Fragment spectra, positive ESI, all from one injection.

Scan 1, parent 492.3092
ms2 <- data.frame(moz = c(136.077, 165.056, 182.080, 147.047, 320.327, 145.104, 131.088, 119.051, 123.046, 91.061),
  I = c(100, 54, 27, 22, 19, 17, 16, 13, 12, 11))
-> Ion formula C31H42NO4+; adduct and structure open. A better scan would help confirm this. Much of the strong signal is not assigned to this ion. RT = 7.5 min

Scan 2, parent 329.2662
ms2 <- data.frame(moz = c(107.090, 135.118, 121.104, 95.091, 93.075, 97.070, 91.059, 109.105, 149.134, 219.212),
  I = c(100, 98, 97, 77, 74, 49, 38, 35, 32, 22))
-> Ion formula C19H37O4+; adduct and structure open. Much of the strong signal is not assigned to this ion. RT = 7.5 min

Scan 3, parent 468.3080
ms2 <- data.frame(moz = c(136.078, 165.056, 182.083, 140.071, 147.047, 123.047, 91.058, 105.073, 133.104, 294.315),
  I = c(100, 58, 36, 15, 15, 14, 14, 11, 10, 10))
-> Ion formula C29H42NO4+; adduct and structure open. A better scan would help confirm this. Much of the strong signal is not assigned to this ion. RT = 7.6 min

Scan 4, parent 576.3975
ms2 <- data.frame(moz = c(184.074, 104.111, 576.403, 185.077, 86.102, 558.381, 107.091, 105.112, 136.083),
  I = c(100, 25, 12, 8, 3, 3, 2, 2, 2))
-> Probably LPC 22:2 or its isomer PC O-22:2, C30H58NO7P, as [M+H]+. Estimated probability 0.80. RT = 7.6 min

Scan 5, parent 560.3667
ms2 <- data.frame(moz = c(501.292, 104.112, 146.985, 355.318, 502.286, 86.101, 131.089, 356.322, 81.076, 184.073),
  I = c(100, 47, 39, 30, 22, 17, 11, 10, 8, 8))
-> Ion formula C27H56NNaO7P+; adduct and structure open. RT = 7.6 min

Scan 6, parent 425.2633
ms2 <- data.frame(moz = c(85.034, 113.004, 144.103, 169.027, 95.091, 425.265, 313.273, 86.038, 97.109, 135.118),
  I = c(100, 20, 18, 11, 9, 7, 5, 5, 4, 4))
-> Best ion formula, uncertain: C20H42O7P+. A better scan would help confirm this. Much of the strong signal is not assigned to this ion. RT = 7.7 min

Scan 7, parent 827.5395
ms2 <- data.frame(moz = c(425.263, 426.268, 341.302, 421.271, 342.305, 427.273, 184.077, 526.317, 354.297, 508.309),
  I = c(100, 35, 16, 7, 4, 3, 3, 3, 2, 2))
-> Best ion formula, uncertain: C50H76NaO8+. A better scan would help confirm this. RT = 7.7 min

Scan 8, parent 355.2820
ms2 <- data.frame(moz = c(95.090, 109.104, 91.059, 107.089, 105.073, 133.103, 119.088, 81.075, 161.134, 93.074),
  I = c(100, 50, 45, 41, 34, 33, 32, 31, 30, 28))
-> Ion formula C21H39O4+; adduct and structure open. A better scan would help confirm this. Much of the strong signal is not assigned to this ion. RT = 7.7 min

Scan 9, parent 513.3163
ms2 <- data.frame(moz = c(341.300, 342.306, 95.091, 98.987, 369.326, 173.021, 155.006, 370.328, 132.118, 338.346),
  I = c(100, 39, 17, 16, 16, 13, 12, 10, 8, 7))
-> Ion formula C24H50O9P+; adduct and structure open. RT = 7.8 min

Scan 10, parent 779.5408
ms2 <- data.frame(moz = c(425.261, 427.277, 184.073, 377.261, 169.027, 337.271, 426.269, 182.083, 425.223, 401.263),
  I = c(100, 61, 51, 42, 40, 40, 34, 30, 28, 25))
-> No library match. Formula: undetermined. RT = 7.8 min

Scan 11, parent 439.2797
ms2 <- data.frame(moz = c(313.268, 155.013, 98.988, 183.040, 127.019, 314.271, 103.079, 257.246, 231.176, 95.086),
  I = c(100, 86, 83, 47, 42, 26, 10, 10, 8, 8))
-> Best ion formula, uncertain: C21H44O7P+. A better scan would help confirm this. RT = 7.9 min

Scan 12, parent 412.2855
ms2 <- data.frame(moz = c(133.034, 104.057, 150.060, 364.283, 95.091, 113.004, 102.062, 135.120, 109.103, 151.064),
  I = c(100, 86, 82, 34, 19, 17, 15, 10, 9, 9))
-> Ion C23H42NO3S+, likely [M+H]+ of C23H41NO3S; structure open. Much of the strong signal is not assigned to this ion. RT = 8.0 min

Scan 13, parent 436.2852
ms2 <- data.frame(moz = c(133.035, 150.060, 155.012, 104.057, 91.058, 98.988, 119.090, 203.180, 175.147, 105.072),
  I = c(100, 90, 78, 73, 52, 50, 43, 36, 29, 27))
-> Fragment formulas: 119.090 C6H15S+, 91.058 C4H11S+. Ion C25H42NO3S+, likely [M+H]+ of C25H41NO3S; structure open. Much of the strong signal is not assigned to this ion. RT = 8.0 min

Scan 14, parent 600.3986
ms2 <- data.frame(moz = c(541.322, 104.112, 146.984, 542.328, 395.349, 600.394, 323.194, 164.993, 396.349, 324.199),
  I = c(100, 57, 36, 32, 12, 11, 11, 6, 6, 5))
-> Main product ions: 164.993 C2H7NaO5P+, 146.984 C4H4O4P+. Ion formula C30H60NNaO7P+; adduct and structure open. RT = 8.0 min

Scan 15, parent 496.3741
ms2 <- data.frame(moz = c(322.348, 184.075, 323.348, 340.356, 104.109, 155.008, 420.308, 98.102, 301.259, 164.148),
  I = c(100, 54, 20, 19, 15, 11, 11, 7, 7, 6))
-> Best ion formula, uncertain: C25H55NO6P+. A better scan would help confirm this. RT = 8.1 min

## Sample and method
Organism: Mus musculus
Acquired on: maXis 4G
This injection: material: ileum; treatment: taurocholic acid gavage; extract: methanol-water (7:3)
Dataset: Bile acids gavage experiment
Repository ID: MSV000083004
